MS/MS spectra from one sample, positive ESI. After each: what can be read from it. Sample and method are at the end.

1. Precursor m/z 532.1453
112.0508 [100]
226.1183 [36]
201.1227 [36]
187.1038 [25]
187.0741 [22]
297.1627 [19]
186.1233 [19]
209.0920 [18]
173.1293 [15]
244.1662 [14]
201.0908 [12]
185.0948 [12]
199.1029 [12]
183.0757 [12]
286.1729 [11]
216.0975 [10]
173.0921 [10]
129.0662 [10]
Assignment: Formula: undetermined. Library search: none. RT 154 s.

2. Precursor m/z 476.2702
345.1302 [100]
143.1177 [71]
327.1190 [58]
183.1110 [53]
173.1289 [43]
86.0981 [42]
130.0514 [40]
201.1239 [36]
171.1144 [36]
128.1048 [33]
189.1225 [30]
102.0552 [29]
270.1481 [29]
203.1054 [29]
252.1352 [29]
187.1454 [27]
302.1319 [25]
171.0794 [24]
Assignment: Small ions: 102.0552 C4H8NO2+, 86.0981 C5H12N+. Commonly read as 86.0981 (leucine or isoleucine immonium), though other structures fit. Formula: undetermined. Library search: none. RT 160 s.

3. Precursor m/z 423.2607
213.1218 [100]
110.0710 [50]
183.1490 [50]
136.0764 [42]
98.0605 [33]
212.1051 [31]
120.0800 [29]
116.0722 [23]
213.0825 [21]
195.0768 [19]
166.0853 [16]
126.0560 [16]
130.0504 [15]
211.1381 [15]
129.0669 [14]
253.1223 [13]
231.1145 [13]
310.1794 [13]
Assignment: Small ions: 116.0722 C5H10NO2+. Formula: undetermined. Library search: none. RT 168 s.

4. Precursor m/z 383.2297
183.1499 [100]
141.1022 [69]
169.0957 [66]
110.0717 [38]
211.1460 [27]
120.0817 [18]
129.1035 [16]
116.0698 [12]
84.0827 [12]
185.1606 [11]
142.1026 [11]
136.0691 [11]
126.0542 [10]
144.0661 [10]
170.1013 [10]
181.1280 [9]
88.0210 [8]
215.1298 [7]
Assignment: Small ions: 120.0817 C8H10N+, 116.0698 C5H10NO2+, 84.0827 C5H10N+. Commonly read as 120.0817 (phenylalanine immonium), though other structures fit. Formula: undetermined. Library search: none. RT 170 s.

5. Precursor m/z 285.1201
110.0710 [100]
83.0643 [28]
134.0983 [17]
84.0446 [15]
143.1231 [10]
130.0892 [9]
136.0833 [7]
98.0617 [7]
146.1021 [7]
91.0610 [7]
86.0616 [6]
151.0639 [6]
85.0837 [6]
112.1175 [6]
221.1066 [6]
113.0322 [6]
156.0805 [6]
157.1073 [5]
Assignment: Tentative composition C11H17N4O5+. A better scan would help confirm this. Estimated probability 0.86. RT 177 s.
Possible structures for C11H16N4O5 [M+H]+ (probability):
Histidylglutamic acid, NC(Cc1c[nH]cn1)C(=O)NC(CCC(=O)O)C(=O)O: 10%
something else: 90%
Assigned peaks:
221.1066 C10H13N4O2+
157.1073 C6H13N4O+
134.0983 C9H12N+
110.0710 C5H8N3+
98.0617 C5H8NO+
86.0616 C4H8NO+
84.0446 C4H6NO+

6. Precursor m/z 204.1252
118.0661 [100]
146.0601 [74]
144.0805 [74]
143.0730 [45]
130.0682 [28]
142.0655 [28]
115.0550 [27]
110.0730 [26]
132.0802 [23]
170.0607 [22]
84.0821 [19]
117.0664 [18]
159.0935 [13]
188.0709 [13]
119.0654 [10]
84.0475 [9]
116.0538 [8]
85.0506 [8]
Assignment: Tentative composition C9H18NO4+. This spectrum alone may not be enough to confirm it. Some main peaks are unassigned, so the spectrum may be mixed. RT 199 s.

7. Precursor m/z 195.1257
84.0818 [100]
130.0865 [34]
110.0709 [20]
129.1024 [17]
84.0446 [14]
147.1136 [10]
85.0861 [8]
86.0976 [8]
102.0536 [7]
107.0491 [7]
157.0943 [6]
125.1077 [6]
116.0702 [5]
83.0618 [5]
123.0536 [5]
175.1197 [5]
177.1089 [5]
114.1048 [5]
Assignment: Small ions: 116.0702 C5H10NO2+, 86.0976 C5H12N+, 84.0818 C5H10N+, 83.0618 C4H7N2+. Commonly read as 84.0818 (lysine or pipecolate immonium), though other structures fit. Candidate ion formulas, none certain: C9H15N4O+, score 0.13. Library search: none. RT 214 s.

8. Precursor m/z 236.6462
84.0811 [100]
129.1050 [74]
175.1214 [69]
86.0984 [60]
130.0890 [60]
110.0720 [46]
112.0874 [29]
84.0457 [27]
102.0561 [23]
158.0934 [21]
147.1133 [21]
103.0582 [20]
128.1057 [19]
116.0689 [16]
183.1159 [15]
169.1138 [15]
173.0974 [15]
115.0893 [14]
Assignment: Formula: undetermined. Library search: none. RT 218 s.

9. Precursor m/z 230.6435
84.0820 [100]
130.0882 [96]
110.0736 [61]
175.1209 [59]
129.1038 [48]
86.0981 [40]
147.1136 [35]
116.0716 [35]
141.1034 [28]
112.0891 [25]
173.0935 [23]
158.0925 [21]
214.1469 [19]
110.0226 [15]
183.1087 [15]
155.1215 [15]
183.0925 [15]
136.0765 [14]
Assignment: Formula: undetermined. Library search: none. RT 219 s.

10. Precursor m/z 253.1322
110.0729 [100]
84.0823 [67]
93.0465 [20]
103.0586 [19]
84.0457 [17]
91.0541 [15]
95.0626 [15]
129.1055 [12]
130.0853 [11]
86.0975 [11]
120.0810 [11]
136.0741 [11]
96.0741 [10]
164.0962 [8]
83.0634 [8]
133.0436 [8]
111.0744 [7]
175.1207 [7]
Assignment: Small ions: 86.0975 C5H12N+, 84.0823 C5H10N+, 84.0457 C4H6NO+. Commonly read as 84.0823 (lysine or pipecolate immonium), 84.0457 (glutamate or glutamine fragment), though other structures fit. Formula: undetermined. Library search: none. RT 221 s.

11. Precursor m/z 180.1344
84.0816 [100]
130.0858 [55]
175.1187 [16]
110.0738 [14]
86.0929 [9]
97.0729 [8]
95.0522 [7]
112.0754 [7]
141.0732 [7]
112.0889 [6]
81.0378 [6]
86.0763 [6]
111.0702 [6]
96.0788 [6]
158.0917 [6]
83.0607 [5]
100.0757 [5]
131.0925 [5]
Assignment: Candidate ion formulas, none certain: C6H18N3O3+, score 0.09. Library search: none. RT 222 s.

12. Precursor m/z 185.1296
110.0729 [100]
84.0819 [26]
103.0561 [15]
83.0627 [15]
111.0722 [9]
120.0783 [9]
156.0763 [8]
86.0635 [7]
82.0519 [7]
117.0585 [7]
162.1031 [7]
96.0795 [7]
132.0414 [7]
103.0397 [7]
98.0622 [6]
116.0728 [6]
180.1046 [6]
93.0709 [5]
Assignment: Small ions: 116.0728 C5H10NO2+, 93.0709 C7H9+, 84.0819 C5H10N+. Commonly read as 84.0819 (lysine or pipecolate immonium), though other structures fit. Candidate ion formulas, none certain: C9H17N2O2+, score 0.31. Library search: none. RT 223 s.

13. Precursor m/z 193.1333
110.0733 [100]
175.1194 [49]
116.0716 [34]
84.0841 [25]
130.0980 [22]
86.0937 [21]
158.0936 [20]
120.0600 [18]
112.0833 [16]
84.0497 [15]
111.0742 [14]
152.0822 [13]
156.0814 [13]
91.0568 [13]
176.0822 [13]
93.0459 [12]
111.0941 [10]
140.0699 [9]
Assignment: Formula: undetermined. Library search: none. RT 223 s.

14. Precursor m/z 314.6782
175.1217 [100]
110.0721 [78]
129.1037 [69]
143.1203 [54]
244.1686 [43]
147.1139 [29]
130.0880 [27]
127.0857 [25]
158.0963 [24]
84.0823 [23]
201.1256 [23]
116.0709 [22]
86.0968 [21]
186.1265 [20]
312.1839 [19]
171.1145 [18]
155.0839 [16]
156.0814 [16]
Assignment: Small ions: 86.0968 C5H12N+, 84.0823 C5H10N+. Commonly read as 86.0968 (leucine or isoleucine immonium), 84.0823 (lysine or pipecolate immonium), though other structures fit. Formula: undetermined. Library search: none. RT 225 s.

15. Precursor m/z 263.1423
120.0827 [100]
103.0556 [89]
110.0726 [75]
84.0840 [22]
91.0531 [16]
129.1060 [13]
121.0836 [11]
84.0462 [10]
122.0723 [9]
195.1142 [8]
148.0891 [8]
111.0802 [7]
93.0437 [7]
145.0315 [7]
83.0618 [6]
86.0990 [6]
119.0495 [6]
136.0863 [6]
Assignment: Small ions: 84.0462 C4H6NO+, 83.0618 C4H7N2+. Candidate ion formulas, none certain: C14H19N2O3+, score 0.12. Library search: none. RT 226 s.

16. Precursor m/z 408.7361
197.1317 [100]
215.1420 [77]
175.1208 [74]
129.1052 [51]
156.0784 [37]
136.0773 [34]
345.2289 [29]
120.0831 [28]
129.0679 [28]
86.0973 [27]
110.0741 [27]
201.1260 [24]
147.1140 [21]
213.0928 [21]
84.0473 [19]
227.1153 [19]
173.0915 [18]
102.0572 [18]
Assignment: Small ions: 86.0973 C5H12N+. Commonly read as 86.0973 (leucine or isoleucine immonium), though other structures fit. Formula: undetermined. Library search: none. RT 226 s.

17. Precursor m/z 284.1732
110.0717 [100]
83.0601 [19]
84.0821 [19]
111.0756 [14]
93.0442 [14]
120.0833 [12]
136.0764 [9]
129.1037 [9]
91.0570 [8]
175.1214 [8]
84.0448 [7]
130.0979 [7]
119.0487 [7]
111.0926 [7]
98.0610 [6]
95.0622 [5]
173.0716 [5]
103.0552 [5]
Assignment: Small ions: 111.0926 C6H11N2+, 84.0821 C5H10N+. Commonly read as 84.0821 (lysine or pipecolate immonium), though other structures fit. Candidate ion formulas, none certain: C12H22N5O3+, score 0.15. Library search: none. RT 226 s.

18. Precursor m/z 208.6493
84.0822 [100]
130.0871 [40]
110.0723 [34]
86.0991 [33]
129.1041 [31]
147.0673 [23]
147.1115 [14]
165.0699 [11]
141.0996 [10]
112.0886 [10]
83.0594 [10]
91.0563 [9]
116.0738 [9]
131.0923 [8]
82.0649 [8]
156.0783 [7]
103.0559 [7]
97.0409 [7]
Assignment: Formula: undetermined. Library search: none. RT 230 s.

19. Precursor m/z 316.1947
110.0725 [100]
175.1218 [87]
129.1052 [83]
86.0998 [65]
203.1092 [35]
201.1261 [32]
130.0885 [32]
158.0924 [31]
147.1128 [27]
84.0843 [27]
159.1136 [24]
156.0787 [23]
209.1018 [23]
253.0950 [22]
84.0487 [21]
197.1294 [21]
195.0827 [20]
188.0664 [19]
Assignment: Tentative composition C19H26NO3+. This spectrum alone may not be enough to confirm it. Some main peaks are unassigned, so the spectrum may be mixed. RT 230 s.

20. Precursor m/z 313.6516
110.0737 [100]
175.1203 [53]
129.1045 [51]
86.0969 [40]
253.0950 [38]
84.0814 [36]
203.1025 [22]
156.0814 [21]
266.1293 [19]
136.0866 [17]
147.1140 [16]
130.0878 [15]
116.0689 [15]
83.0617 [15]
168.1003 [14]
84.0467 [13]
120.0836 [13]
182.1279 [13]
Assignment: Small ions: 86.0969 C5H12N+, 84.0814 C5H10N+, 83.0617 C4H7N2+. Commonly read as 86.0969 (leucine or isoleucine immonium), 84.0814 (lysine or pipecolate immonium), though other structures fit. Formula: undetermined. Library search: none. RT 231 s.

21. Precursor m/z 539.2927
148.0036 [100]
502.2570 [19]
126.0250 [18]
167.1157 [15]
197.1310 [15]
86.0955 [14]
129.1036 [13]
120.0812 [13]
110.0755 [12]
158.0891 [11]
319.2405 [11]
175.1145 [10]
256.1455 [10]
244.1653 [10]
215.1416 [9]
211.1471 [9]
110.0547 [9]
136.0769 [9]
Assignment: Small ions: 86.0955 C5H12N+. Formula: undetermined. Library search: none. RT 251 s.

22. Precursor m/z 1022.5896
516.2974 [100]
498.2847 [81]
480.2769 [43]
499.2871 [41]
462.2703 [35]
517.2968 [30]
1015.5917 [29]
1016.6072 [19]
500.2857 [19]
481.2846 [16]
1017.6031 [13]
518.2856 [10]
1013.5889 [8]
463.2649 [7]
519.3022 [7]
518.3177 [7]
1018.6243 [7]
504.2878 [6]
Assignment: Tentative composition C52H80N9O12+. This ion alone may not settle the call. Estimated probability 0.68. RT 258 s.

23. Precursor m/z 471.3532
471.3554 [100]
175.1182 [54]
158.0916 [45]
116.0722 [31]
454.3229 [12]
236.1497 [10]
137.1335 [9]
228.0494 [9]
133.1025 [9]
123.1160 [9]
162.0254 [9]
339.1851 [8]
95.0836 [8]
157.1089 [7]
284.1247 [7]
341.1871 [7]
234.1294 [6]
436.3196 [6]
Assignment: Mass differences fit NH3 to 454.3229. Small ions: 137.1335 C10H17+, 116.0722 C5H10NO2+. Candidate ion formulas, none certain: C24H47N4O5+, score 0.35. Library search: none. RT 287 s.

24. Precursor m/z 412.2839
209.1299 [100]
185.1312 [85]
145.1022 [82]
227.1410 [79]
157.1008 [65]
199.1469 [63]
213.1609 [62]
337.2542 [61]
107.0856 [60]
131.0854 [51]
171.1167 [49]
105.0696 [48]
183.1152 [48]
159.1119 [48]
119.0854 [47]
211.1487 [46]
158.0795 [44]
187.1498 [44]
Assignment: Composition C26H38NO3+; not identified further. Possibly formed in the source. Estimated probability 0.98. RT 297 s.
Assigned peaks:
337.2542 C24H33O+
211.1487 C16H19+
199.1469 C15H19+
187.1498 C14H19+
185.1312 C14H17+
171.1167 C13H15+
157.1008 C12H13+
145.1022 C11H13+
131.0854 C10H11+
119.0854 C9H11+
107.0856 C8H11+
105.0696 C8H9+

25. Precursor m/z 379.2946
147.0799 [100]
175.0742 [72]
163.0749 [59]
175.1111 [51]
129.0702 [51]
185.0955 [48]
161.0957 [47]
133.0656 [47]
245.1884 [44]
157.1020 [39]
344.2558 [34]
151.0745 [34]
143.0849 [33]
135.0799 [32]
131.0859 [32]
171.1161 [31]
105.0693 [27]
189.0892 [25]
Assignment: Mass differences fit H2O + NH3 to 344.2558. Candidate ion formulas, none certain: C22H39N2O3+, score 0.74. The first would be C22H38N2O3 as [M+H]+. Under C22H39N2O3+: peaks explained: 344.2558 C22H34NO2+, 185.0955 C13H13O+, 175.1111 C12H15O+, 175.0742 C11H11O2+, 171.1161 C13H15+, 163.0749 C10H11O2+, 161.0957 C11H13O+, 157.1020 C12H13+, 151.0745 C9H11O2+, 147.0799 C10H11O+, 143.0849 C11H11+, 135.0799 C9H11O+, 133.0656 C9H9O+, 131.0859 C10H11+, 129.0702 C10H9+, 105.0693 C8H9+. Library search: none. RT 311 s.

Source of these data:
Sample origin: Mus musculus
MS platform: maXis
Preparation in this study: Frozen tissue extracted with methanol-water (7:3), sulfadimethoxine internal standard; reverse phase C18 LC, ESI positive, maXis Impact HD QTOF.
Study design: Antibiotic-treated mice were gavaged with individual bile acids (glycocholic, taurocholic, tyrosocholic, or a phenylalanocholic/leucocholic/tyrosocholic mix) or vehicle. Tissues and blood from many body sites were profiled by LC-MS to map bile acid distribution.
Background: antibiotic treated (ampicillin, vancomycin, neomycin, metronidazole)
Extract: methanol-water (7:3)
Health: healthy
Treatment: gavage of Glycocholic acid
Material: jejunum
Method: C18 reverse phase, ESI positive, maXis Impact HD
Dataset: Antibiotic Mice All Tissue
Keywords: Antibiotics, Bile Acids, Mice tissue
Repository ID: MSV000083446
